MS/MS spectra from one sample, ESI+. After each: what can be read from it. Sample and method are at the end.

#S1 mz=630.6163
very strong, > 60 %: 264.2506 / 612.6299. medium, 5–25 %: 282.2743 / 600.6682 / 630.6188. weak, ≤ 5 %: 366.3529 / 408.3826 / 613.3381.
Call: Composition C42H80NO2+; not identified further. A better scan would help confirm this. Some main peaks are unassigned, so the spectrum may be mixed. Retention time: 3815 s.

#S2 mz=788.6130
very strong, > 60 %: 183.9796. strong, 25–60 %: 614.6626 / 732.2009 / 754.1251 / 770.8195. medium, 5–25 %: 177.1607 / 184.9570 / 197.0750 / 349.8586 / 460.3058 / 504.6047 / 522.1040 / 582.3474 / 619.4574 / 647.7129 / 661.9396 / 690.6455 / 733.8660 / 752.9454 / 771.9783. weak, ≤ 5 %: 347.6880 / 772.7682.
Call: Tentative composition C44H87NO8P+. A better scan would help confirm this. Retention time: 3818 s.

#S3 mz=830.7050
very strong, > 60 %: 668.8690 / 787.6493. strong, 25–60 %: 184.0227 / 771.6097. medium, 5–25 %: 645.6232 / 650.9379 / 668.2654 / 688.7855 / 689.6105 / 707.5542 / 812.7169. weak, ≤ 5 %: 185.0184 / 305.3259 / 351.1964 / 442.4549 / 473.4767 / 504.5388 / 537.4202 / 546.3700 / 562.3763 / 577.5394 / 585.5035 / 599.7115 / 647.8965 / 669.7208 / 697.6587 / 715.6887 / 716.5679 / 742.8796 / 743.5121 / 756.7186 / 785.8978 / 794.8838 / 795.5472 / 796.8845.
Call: Tentative composition C48H96NO9+. A better scan would help confirm this. Retention time: 3820 s.

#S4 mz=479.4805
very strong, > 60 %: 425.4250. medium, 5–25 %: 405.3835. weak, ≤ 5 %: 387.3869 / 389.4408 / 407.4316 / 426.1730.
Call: Tentative composition C32H63O2+. A better scan would help confirm this. Some main peaks are unassigned, so the spectrum may be mixed. Retention time: 3821 s.

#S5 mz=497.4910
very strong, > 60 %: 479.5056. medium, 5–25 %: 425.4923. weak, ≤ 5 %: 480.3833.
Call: Tentative composition C32H65O3+. A better scan would help confirm this. Some main peaks are unassigned, so the spectrum may be mixed. Retention time: 3821 s.

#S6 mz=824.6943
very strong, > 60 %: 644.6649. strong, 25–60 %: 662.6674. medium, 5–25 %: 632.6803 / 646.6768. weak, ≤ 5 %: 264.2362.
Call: Composition C49H94NO8+; not identified further. A better scan would help confirm this. Retention time: 3821 s.

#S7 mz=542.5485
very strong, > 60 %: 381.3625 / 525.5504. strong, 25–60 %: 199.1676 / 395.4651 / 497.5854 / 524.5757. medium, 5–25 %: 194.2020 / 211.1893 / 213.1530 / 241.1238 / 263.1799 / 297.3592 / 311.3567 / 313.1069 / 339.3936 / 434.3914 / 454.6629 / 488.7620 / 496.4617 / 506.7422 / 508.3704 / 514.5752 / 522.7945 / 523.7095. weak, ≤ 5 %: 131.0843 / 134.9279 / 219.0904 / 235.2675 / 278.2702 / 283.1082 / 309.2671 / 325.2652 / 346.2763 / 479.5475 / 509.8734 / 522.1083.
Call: Tentative composition C34H72NO3+. Retention time: 3823 s.

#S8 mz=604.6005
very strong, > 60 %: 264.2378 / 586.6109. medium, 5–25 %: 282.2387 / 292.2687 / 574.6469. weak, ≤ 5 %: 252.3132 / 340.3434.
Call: Tentative composition C40H78NO2+. A better scan would help confirm this. Some main peaks are unassigned, so the spectrum may be mixed. Retention time: 3824 s.

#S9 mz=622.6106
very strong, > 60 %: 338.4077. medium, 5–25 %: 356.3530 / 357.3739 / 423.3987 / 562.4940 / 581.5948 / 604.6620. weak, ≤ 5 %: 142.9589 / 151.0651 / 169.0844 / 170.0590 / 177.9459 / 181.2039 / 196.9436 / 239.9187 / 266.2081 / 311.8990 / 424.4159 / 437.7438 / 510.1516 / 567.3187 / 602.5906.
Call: Tentative composition C40H80NO3+. Some main peaks are unassigned, so the spectrum may be mixed. Retention time: 3825 s.

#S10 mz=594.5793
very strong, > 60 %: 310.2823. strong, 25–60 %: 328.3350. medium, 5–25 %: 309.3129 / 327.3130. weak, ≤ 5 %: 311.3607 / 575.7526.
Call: Tentative composition C38H76NO3+. A better scan would help confirm this. Some main peaks are unassigned, so the spectrum may be mixed. Retention time: 3828 s.

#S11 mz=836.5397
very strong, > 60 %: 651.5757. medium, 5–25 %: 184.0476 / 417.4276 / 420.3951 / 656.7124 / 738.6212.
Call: Composition C46H79NO10P+; not identified further. A better scan would help confirm this. Retention time: 3830 s.

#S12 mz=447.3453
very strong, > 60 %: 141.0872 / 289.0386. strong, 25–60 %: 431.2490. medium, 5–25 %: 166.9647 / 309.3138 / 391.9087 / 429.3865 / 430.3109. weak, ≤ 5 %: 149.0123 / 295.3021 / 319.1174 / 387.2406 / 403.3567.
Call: Tentative composition C28H47O4+. Some main peaks are unassigned, so the spectrum may be mixed. Retention time: 3831 s.

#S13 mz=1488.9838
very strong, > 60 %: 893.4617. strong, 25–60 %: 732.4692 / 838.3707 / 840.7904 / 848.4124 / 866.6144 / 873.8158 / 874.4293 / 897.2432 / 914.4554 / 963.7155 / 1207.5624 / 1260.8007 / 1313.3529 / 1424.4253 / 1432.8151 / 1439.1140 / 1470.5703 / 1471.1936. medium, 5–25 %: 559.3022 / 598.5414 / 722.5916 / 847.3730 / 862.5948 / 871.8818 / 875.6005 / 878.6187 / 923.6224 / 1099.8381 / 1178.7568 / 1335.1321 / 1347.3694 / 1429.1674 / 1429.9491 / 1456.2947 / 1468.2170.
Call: Tentative composition C83H144NO17P2+. Some main peaks are unassigned, so the spectrum may be mixed. Retention time: 3833 s.

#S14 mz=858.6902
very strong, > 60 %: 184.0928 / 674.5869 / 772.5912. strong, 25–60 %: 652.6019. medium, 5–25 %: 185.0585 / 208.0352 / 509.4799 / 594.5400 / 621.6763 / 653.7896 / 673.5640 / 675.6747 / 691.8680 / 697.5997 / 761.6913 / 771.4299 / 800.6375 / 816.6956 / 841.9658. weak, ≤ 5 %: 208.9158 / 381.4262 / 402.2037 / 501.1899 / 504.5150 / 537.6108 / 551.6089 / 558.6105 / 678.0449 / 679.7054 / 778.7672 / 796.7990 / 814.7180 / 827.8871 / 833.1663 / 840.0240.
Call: Tentative composition C49H97NO8P+. A better scan would help confirm this. Retention time: 3835 s.

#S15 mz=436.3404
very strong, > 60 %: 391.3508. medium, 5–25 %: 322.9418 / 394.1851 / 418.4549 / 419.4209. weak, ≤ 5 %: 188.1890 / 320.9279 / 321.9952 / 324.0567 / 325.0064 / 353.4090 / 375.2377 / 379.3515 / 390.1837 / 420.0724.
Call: Tentative composition C26H46NO4+. Some main peaks are unassigned, so the spectrum may be mixed. Retention time: 3838 s.

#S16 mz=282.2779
very strong, > 60 %: 282.2788 [C18H36NO+ precursor]. strong, 25–60 %: 247.2417 [C18H31+ (loss of H2O + NH3)] / 265.2522 [C18H33O+ (loss of NH3)]. medium, 5–25 %: 95.0855 [C7H11+] / 97.0647 [C6H9O+] / 97.1011 [C7H13+] / 100.0756 [C5H10NO+] / 109.1011 [C8H13+] / 111.0803 [C7H11O+] / 111.1168 [C8H15+] / 114.0912 [C6H12NO+] / 121.1010 [C9H13+] / 123.1167 [C9H15+] / 125.0959 [C8H13O+] / 128.1068 [C7H14NO+] / 135.1167 [C10H15+] / 142.1225 [C8H16NO+] / 149.1324 [C11H17+] / 156.1381 [C9H18NO+] / 163.1478 / 177.1635. weak, ≤ 5 %: 107.0854 [C8H11+] / 125.1322 [C9H17+] / 137.1322 [C10H17+] / 139.1114 [C9H15O+] / 151.1481 [C11H19+] / 153.1273 [C10H17O+] / 165.1636 [C12H21+] / 167.1428 [C11H19O+] / 170.1536 [C10H20NO+] / 181.1582 [C12H21O+] / 184.1692 [C11H22NO+ (loss of C7H14)] / 191.1791 / 198.1848 [C12H24NO+ (loss of C6H12)] / 212.2006 [C13H26NO+ (loss of C5H10)] / 226.2164 [C14H28NO+ (loss of C4H8)].
Call: Tentatively the lipid FA 18:1 amide (C18H35NO, [M+H]+). Retention time: 3840 s.

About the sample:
Species: Mus musculus
Acquired on: LTQ Orbitrap Velos
Study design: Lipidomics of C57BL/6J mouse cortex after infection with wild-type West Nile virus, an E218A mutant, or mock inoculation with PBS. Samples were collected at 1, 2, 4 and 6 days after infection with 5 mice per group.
Sample metadata: material: brain cortex; time: 2 days; strain: C57BL/6J; treatment: mock (PBS); extract: MPLEx chloroform/methanol, lipid phase; method: LC-MS/MS lipidomics, positive mode, C18 150 mm
Study: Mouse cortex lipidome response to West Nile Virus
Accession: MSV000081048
